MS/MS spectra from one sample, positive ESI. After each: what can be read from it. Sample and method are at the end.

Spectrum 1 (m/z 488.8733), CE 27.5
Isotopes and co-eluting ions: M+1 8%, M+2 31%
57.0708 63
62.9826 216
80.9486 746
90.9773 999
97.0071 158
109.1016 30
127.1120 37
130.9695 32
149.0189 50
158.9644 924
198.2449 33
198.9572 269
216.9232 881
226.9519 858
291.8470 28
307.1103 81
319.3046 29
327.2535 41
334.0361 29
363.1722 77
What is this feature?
Reads as inorganic or metal-containing ion. Confidence 0.80. Elutes at 1824 s.

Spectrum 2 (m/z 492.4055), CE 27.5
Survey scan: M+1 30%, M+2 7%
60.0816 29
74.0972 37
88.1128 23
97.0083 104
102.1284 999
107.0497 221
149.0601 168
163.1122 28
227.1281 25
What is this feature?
Ion formula probably C30H54NO4+. Confidence 0.88. Elutes at 1824 s.
Assigned peaks: m/z 107.0497 C7H7O+; m/z 149.0601 C9H9O2+

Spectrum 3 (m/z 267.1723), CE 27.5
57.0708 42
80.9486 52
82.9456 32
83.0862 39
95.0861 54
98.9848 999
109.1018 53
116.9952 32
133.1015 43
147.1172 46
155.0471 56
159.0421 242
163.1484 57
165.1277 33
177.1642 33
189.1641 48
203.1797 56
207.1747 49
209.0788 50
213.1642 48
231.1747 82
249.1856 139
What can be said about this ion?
Tentatively Tributyl phosphate, CCCCOP(=O)(OCCCC)OCCCC (C12H27O4P, [M+H]+). A better scan would help confirm this. Confidence 0.52. The spectrum may be mixed. Elutes at 1825 s.
Ranked candidates for C12H27O4P [M+H]+: Tributyl phosphate, CCCCOP(=O)(OCCCC)OCCCC, p=0.52; Triisobutyl phosphate, CC(C)COP(=O)(OCC(C)C)OCC(C)C, p=0.12; not listed, p=0.36
Assigned peaks: m/z 57.0708 C4H9+; m/z 95.0861 C7H11+; m/z 98.9848 H4O4P+; m/z 109.1018 C8H13+; m/z 133.1015 C10H13+; m/z 147.1172 C11H15+; m/z 155.0471 C4H12O4P+; m/z 163.1484 C12H19+

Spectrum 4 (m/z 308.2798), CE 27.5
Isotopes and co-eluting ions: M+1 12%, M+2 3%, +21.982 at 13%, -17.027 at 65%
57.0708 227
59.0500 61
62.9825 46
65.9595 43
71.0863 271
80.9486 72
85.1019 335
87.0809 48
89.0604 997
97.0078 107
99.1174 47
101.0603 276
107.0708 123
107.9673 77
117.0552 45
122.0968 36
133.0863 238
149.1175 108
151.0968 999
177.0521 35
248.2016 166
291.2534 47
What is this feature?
[M+NH4]+ of C16H34O4; a weak lead is 2-[2-(2-decoxyethoxy)ethoxy]ethanol, CCCCCCCCCCOCCOCCOCCO or something close to it. Confidence 0.51. Elutes at 1825 s.
Ranked candidates for C16H34O4 [M+NH4]+: 2-[2-(2-decoxyethoxy)ethoxy]ethanol, CCCCCCCCCCOCCOCCOCCO, p=0.39; 2-[2-(2-decan-2-yloxyethoxy)ethoxy]ethanol, CCCCCCCCC(C)OCCOCCOCCO, p=0.18; not listed, p=0.43
Assigned peaks: m/z 57.0708 C4H9+; m/z 59.0500 C3H7O+; m/z 71.0863 C5H11+; m/z 85.1019 C6H13+; m/z 87.0809 C5H11O+; m/z 99.1174 C7H15+; m/z 101.0603 C5H9O2+; m/z 107.0708 C4H11O3+; m/z 117.0552 C5H9O3+; m/z 149.1175 C7H17O3+; m/z 151.0968 C6H15O4+; m/z 291.2534 C16H35O4+ loss of NH3

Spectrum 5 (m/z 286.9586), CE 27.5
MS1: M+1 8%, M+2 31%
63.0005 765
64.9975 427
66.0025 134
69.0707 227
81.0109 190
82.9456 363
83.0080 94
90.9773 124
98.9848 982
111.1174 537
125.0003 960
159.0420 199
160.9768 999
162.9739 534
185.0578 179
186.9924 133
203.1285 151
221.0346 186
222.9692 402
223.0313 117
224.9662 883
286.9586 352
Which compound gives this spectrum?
The ion is C6H13Cl3O4P+. What was isolated is the M+2 isotope of that ion. Elutes at 1826 s.

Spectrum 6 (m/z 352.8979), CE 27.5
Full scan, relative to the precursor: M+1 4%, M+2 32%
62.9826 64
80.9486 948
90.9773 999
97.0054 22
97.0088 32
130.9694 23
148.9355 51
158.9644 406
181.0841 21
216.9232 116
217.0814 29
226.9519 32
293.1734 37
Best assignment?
Reads as inorganic or metal-containing ion. Confidence 0.80. Elutes at 1826 s.

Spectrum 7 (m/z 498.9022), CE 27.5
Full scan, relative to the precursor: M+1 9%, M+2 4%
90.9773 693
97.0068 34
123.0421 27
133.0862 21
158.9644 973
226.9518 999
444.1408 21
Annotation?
Reads as salt cluster ion (C7H3O10F6Na6+). Confidence 0.96. Elutes at 1827 s.

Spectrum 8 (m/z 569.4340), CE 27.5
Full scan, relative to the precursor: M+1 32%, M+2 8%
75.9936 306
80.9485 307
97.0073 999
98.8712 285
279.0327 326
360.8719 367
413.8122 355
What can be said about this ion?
The ion is C35H62KO3+. Another ion of the same compound would help confirm this. Some main peaks are unassigned, so the spectrum may be mixed. Elutes at 1827 s.

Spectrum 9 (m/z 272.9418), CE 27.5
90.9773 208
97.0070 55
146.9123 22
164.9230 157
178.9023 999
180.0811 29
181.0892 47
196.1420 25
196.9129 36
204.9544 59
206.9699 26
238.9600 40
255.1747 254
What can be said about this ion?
Reads as inorganic or metal-containing ion. Confidence 0.80. The spectrum may be mixed. Elutes at 1828 s.

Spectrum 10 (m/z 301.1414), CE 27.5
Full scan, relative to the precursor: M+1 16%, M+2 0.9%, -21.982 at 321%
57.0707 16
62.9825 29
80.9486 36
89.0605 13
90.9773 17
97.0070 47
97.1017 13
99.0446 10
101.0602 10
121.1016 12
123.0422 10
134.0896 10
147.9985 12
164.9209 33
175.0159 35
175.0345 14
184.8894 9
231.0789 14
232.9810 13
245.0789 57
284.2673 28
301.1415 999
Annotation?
Likely Dibutyl phthalate, CCCCOC(=O)c1ccccc1C(=O)OCCCC or a close isomer (C16H22O4, [M+Na]+). Elutes at 1829 s.

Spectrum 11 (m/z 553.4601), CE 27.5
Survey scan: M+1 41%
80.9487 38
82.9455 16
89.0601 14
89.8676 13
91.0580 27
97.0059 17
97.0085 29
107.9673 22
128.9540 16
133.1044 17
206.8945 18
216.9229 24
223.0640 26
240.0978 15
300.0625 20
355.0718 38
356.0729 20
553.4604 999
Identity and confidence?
The ion is C35H62NaO3+. Another ion of the same compound would help confirm this. Elutes at 1829 s.

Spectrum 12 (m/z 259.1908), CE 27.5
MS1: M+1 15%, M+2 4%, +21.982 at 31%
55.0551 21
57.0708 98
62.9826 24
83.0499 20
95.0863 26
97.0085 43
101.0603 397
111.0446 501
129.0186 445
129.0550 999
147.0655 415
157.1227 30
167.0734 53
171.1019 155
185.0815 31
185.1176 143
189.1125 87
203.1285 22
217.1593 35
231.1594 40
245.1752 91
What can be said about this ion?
Likely formula C14H26O4 ([M+H]+, ion C14H27O4+). Confidence 1.00. Elutes at 1829 s.
Ranked candidates for C14H26O4 [M+H]+: Diisobutyl adipate, CC(C)COC(=O)CCCCC(=O)OCC(C)C, p=0.30; dibutyladipate, CCCCOC(=O)CCCCC(=O)OCCCC, p=0.21; not listed, p=0.49
Assigned peaks: m/z 57.0708 C4H9+; m/z 101.0603 C5H9O2+; m/z 111.0446 C6H7O2+; m/z 129.0550 C6H9O3+; m/z 147.0655 C6H11O4+; m/z 171.1019 C9H15O3+ loss of C5H12O; m/z 185.1176 C10H17O3+ loss of C4H10O; m/z 189.1125 C9H17O4+ loss of C5H10; m/z 245.1752 C13H25O4+ loss of CH2

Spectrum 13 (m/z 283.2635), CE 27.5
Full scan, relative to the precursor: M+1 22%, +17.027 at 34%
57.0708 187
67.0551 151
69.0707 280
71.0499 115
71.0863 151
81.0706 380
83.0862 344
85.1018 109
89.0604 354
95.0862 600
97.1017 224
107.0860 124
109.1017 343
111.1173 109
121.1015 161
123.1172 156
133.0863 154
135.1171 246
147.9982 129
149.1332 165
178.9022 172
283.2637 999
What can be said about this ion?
Likely formula C18H34O2 ([M+H]+, ion C18H35O2+). Confidence 0.79. Elutes at 1829 s.
Assigned peaks: m/z 57.0708 C4H9+; m/z 67.0551 C5H7+; m/z 69.0707 C5H9+; m/z 71.0499 C4H7O+; m/z 71.0863 C5H11+; m/z 81.0706 C6H9+; m/z 83.0862 C6H11+; m/z 85.1018 C6H13+; m/z 95.0862 C7H11+; m/z 97.1017 C7H13+; m/z 107.0860 C8H11+; m/z 109.1017 C8H13+; m/z 111.1173 C8H15+; m/z 121.1015 C9H13+; m/z 123.1172 C9H15+; m/z 135.1171 C10H15+; m/z 149.1332 C11H17+; m/z 283.2637 precursor

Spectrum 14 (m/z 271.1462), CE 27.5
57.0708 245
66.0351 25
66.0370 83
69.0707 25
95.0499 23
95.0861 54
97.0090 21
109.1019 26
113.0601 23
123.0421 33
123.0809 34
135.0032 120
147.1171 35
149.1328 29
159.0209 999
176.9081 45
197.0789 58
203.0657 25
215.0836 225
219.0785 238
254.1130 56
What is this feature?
Likely formula C14H23O3P ([M+H]+, ion C14H24O3P+). A better scan would help confirm this. Confidence 0.81. The spectrum may be mixed. Elutes at 1830 s.
Ranked candidates for C14H23O3P [M+H]+: (2,4-ditert-butylphenyl) dihydrogen phosphite, CC(C)(C)c1ccc(OP(O)O)c(C(C)(C)C)c1, p=0.29; not listed, p=0.71
Assigned peaks: m/z 57.0708 C4H9+; m/z 95.0861 C7H11+; m/z 159.0209 C6H8O3P+; m/z 215.0836 C10H16O3P+ loss of C4H8

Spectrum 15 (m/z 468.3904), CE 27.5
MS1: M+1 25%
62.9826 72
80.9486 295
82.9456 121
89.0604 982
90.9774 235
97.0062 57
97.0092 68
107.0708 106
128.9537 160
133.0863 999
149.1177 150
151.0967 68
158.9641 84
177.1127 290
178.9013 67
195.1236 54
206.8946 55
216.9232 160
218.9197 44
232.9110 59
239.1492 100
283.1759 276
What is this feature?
Likely formula C24H50O7 ([M+NH4]+, ion C24H54NO7+). Confidence 0.81. Elutes at 1831 s.
Ranked candidates for C24H50O7 [M+NH4]+: Hexaethylene glycol monododecyl ether, CCCCCCCCCCCCOCCOCCOCCOCCOCCOCCO, p=0.29; not listed, p=0.71
Assigned peaks: m/z 107.0708 C4H11O3+; m/z 149.1177 C7H17O3+; m/z 151.0967 C6H15O4+; m/z 195.1236 C8H19O5+; m/z 239.1492 C10H23O6+; m/z 283.1759 C12H27O7+

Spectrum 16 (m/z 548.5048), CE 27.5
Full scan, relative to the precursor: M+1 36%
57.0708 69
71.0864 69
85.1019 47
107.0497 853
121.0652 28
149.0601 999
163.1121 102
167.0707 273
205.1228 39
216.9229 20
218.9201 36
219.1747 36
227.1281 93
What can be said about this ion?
Likely Irganox 1076, CCCCCCCCCCCCCCCCCCOC(=O)CCc1cc(C(C)(C)C)c(O)c(C(C)(C)C)c1 or a close isomer (C35H62O3, [M+NH4]+). Confidence 0.83. Elutes at 1831 s.
Ranked candidates for C35H62O3 [M+NH4]+: Irganox 1076, CCCCCCCCCCCCCCCCCCOC(=O)CCc1cc(C(C)(C)C)c(O)c(C(C)(C)C)c1, p=0.83; not listed, p=0.17
Assigned peaks: m/z 57.0708 C4H9+; m/z 71.0864 C5H11+; m/z 85.1019 C6H13+; m/z 107.0497 C7H7O+; m/z 149.0601 C9H9O2+; m/z 163.1121 C11H15O+; m/z 167.0707 C9H11O3+

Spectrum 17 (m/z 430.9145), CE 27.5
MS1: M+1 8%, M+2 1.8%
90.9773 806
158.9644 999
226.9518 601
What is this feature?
Reads as salt cluster ion (C6H6O12Na7+). Confidence 0.84. Elutes at 1831 s.

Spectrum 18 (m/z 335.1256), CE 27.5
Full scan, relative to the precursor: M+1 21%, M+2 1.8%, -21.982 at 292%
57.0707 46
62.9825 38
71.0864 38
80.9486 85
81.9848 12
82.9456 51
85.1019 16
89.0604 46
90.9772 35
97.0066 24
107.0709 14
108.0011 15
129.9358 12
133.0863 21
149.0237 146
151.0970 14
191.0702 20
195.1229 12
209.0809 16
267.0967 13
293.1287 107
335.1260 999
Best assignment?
The ion is C19H20NaO4+. Another ion of the same compound would help confirm this. Elutes at 1832 s.

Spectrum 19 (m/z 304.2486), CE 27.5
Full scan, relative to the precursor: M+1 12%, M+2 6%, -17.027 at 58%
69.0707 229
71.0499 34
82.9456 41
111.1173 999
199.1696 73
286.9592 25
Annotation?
Likely 2,2,4-Trimethyl-1,3-pentadienol diisobutyrate, CC(C)C(=O)OCC(C)(C)C(OC(=O)C(C)C)C(C)C (C16H30O4, [M+NH4]+). Confidence 0.88. Elutes at 1832 s.
Ranked candidates for C16H30O4 [M+NH4]+: 2,2,4-Trimethyl-1,3-pentadienol diisobutyrate, CC(C)C(=O)OCC(C)(C)C(OC(=O)C(C)C)C(C)C, p=0.88; (3-butanoyloxy-2,2,4-trimethylpentyl) butanoate, CCCC(=O)OCC(C)(C)C(OC(=O)CCC)C(C)C, p=0.04; not listed, p=0.08
Assigned peaks: m/z 69.0707 C5H9+; m/z 111.1173 C8H15+; m/z 199.1696 C12H23O2+

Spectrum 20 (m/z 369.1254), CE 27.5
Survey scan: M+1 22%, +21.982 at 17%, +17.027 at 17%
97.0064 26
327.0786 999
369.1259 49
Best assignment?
Tentatively 2-Isopropylphenyl diphenyl phosphate, CC(C)c1ccccc1OP(=O)(Oc1ccccc1)Oc1ccccc1 (C21H21O4P, [M+H]+). Confidence 0.57. Elutes at 1832 s.
Ranked candidates for C21H21O4P [M+H]+: 2-Isopropylphenyl diphenyl phosphate, CC(C)c1ccccc1OP(=O)(Oc1ccccc1)Oc1ccccc1, p=0.57; diphenyl (4-propan-2-ylphenyl) phosphate, CC(C)c1ccc(OP(=O)(Oc2ccccc2)Oc2ccccc2)cc1, p=0.16; not listed, p=0.27
Assigned peaks: m/z 327.0786 C18H16O4P+ loss of C3H6; m/z 369.1259 precursor

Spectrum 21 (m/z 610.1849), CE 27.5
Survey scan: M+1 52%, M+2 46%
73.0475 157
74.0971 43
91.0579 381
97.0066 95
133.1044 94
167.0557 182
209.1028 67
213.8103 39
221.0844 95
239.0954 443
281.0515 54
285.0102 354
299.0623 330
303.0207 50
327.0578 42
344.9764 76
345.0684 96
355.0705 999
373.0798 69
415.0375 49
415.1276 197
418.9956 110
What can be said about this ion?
Reads as siloxane background ion. Confidence 0.95. Elutes at 1833 s.

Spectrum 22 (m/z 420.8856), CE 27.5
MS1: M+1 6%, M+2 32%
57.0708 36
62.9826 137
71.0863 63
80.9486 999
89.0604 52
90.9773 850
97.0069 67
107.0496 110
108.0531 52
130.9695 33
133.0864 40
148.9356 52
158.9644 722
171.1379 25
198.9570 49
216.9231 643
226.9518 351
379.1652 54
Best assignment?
Reads as inorganic or metal-containing ion. Confidence 0.80. Elutes at 1835 s.

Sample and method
Organism: Homo sapiens
Mass spectrometer: Thermo Q Exactive Orbitrap
Sample metadata: time: day 12; method: ACN phase; reversed phase C18; positive mode; treatment: adipogenic differentiation cocktail; material: Adipocyte spheroids; strain: TERT-hWA; extract: ACN phase
Study: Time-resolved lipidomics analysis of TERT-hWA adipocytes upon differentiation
